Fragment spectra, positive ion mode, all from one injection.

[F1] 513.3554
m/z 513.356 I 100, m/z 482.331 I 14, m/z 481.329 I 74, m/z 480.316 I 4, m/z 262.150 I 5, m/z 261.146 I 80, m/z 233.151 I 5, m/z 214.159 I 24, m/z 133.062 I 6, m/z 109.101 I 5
Fragments with one fitting formula: 109.101 C8H13+. It comes off at 368 s.

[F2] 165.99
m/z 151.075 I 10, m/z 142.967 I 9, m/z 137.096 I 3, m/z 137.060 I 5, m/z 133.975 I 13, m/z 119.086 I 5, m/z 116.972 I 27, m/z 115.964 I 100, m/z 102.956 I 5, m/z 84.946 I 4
Reads as inorganic or metal-containing ion. Confidence 0.80. It comes off at 368 s.

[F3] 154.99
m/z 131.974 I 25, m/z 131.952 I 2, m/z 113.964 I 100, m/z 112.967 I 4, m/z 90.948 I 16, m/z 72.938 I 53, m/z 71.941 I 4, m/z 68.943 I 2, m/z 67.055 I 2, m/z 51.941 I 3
Reads as inorganic or metal-containing ion. Confidence 0.80. It comes off at 369 s.

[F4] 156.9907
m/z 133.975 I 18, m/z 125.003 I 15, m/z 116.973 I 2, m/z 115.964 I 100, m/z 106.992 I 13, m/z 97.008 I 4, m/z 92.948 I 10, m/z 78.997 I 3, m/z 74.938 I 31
Reads as inorganic or metal-containing ion. This scan alone may not settle the call. Confidence 0.78. It comes off at 369 s.

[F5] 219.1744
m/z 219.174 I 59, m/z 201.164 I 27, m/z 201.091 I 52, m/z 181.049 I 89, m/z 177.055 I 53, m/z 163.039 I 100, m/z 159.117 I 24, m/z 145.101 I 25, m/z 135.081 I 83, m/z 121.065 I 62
Fragments with one fitting formula: 159.117 C12H15+, 145.101 C11H13+, 135.081 C9H11O+, 121.065 C8H9O+. It comes off at 370 s.

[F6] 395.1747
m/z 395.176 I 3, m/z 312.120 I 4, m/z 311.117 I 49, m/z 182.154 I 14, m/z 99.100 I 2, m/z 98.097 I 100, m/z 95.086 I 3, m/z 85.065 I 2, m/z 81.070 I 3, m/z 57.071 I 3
Fragments with one fitting formula: 98.097 C6H12N+. It comes off at 370 s.

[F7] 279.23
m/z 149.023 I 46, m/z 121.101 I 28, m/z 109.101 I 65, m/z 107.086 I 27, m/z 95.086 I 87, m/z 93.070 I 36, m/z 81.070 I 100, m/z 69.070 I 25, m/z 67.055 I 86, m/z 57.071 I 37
Fragments with one fitting formula: 69.070 C5H9+, 67.055 C5H7+. It comes off at 371 s.

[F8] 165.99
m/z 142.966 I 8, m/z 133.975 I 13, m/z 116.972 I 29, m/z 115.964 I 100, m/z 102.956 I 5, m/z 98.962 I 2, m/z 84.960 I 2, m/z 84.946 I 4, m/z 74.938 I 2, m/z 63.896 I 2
Reads as inorganic or metal-containing ion. Confidence 0.80. It comes off at 372 s.

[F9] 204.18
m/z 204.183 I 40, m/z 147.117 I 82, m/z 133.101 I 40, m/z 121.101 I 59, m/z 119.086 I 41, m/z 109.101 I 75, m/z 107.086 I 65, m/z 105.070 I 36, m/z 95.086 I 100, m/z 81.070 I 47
No confident match or formula. It comes off at 373 s.

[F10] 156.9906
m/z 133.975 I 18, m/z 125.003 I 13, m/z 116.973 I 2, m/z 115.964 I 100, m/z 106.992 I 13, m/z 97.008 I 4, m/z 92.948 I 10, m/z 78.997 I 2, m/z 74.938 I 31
Reads as inorganic or metal-containing ion. This scan alone may not settle the call. Confidence 0.78. It comes off at 373 s.

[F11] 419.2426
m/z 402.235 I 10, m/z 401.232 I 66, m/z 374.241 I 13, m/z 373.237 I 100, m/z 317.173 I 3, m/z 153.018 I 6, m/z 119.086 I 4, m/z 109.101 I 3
No confident match or formula. It comes off at 373 s.

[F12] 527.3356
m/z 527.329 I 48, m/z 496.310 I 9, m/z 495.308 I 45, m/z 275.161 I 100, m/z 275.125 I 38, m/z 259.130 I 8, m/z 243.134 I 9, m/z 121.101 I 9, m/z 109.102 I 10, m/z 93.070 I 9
Fragments with one fitting formula: 109.102 C8H13+, 93.070 C7H9+. It comes off at 374 s.

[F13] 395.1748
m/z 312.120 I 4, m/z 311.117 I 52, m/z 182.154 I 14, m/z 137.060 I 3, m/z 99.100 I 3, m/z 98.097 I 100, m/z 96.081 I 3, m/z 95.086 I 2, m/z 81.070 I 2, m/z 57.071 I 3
Fragments with one fitting formula: 98.097 C6H12N+. It comes off at 374 s.

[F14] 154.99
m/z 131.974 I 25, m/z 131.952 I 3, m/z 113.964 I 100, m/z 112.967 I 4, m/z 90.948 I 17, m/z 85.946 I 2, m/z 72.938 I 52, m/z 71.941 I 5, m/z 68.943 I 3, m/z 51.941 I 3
Reads as inorganic or metal-containing ion. Confidence 0.80. It comes off at 374 s.

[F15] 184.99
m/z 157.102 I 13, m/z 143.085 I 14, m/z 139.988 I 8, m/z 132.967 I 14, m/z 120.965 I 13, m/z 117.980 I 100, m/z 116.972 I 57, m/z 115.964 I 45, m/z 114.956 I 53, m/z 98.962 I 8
Reads as inorganic or metal-containing ion. Confidence 0.80. It comes off at 374 s.

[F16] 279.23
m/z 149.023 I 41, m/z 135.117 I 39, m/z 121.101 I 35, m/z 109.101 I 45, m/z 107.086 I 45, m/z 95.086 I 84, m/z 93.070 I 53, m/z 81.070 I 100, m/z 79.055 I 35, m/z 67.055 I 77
Fragments with one fitting formula: 135.117 C10H15+, 79.055 C6H7+, 67.055 C5H7+. It comes off at 375 s.

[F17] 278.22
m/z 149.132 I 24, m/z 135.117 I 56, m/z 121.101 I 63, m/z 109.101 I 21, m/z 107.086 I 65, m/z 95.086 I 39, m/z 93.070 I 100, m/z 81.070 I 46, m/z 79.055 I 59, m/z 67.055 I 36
Tentative composition C18H29O2+. What was isolated is the M+1 isotope of that ion. Confidence 0.72. It comes off at 375 s.

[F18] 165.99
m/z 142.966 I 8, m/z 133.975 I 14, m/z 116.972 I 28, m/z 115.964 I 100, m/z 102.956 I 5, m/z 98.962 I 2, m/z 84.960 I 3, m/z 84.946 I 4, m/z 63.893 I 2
Reads as inorganic or metal-containing ion. Confidence 0.80. It comes off at 375 s.

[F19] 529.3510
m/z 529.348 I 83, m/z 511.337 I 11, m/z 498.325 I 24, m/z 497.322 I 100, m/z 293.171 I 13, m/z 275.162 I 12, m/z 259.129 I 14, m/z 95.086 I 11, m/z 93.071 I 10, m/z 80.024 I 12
Fragments with one fitting formula: 95.086 C7H11+, 93.071 C7H9+. It comes off at 375 s.

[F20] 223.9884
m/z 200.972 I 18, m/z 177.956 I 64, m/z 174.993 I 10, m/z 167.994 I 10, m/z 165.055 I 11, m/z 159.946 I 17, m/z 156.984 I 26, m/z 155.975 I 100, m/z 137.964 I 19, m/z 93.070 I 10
Reads as inorganic or metal-containing ion. Confidence 0.80. It comes off at 375 s.

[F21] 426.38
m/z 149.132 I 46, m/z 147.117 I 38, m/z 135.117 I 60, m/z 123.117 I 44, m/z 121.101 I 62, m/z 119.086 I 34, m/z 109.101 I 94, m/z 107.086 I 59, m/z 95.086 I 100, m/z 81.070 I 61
Tentative composition C30H49O+. What was isolated is the M+1 isotope of that ion. Confidence 0.82. It comes off at 376 s.

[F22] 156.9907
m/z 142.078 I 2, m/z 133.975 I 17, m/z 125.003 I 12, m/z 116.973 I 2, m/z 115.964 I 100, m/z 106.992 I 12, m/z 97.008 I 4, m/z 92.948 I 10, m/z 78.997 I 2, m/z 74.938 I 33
Reads as inorganic or metal-containing ion. This scan alone may not settle the call. Confidence 0.78. It comes off at 376 s.

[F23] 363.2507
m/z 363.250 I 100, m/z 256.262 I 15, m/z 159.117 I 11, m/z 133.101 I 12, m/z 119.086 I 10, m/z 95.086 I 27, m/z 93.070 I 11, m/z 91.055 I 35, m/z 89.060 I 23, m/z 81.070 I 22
Fragments with one fitting formula: 159.117 C12H15+, 119.086 C9H11+, 95.086 C7H11+, 93.070 C7H9+, 91.055 C7H7+, 89.060 C4H9O2+, 81.070 C6H9+. It comes off at 376 s.

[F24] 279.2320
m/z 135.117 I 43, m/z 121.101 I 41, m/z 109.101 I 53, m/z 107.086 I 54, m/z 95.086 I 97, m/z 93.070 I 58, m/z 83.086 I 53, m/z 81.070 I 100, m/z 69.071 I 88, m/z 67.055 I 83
Fragments with one fitting formula: 135.117 C10H15+, 109.101 C8H13+, 107.086 C8H11+, 95.086 C7H11+, 93.070 C7H9+, 83.086 C6H11+, 81.070 C6H9+, 69.071 C5H9+. It comes off at 378 s.

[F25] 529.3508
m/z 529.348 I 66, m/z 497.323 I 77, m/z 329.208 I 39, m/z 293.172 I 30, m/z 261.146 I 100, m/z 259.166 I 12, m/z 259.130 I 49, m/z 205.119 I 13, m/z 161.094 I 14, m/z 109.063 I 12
No confident match or formula. It comes off at 379 s.

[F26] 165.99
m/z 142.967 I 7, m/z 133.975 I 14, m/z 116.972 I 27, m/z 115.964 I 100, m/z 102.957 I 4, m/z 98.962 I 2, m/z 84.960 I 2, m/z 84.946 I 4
Reads as inorganic or metal-containing ion. Confidence 0.80. It comes off at 379 s.

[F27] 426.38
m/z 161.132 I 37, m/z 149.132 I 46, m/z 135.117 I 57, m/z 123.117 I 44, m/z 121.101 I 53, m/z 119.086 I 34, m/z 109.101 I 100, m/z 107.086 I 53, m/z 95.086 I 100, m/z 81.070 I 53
Tentative composition C30H49O+. What was isolated is the M+1 isotope of that ion. Confidence 0.74. It comes off at 379 s.

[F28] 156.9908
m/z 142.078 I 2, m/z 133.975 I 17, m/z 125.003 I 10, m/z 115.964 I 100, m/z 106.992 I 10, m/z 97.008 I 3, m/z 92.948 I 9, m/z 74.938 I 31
Reads as inorganic or metal-containing ion. This scan alone may not settle the call. Confidence 0.78. It comes off at 380 s.

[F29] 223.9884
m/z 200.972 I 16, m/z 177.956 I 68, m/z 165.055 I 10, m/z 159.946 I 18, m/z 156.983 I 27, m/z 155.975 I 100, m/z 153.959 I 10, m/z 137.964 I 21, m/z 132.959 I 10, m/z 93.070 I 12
Reads as inorganic or metal-containing ion. Confidence 0.80. It comes off at 380 s.

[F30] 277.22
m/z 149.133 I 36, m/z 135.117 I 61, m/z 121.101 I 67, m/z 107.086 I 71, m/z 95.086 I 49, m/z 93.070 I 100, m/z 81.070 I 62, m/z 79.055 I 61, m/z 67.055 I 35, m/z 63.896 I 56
Unassigned. It comes off at 381 s.

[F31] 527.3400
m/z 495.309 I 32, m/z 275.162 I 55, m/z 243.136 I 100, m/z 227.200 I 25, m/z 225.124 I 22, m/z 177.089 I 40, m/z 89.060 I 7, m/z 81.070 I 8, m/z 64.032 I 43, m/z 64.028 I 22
Fragments with one fitting formula: 89.060 C4H9O2+, 81.070 C6H9+. It comes off at 381 s.

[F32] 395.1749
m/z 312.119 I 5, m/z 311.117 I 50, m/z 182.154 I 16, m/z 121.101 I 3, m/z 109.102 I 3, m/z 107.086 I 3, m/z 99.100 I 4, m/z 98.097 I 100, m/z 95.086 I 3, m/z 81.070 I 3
Fragments with one fitting formula: 98.097 C6H12N+. It comes off at 382 s.

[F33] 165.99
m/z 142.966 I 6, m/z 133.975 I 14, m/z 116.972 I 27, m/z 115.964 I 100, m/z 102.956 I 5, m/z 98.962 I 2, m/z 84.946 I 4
Reads as inorganic or metal-containing ion. Confidence 0.80. It comes off at 382 s.

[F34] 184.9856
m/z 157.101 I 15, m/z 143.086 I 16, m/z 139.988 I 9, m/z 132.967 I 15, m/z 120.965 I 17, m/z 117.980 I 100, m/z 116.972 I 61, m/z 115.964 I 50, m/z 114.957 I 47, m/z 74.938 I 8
Reads as inorganic or metal-containing ion. Confidence 0.80. It comes off at 383 s.

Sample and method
Organism: Euphorbiaceae
Acquired on: Q-Exactive Plus
Preparation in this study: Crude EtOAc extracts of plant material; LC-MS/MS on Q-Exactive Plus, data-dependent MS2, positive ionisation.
Material: plant crude extract
Extract: ethyl acetate
Method: Q-Exactive Plus, ddMS2, positive mode
Setting: New Caledonia
Project: New Caledonian Euphorbiaceae part2
Accession: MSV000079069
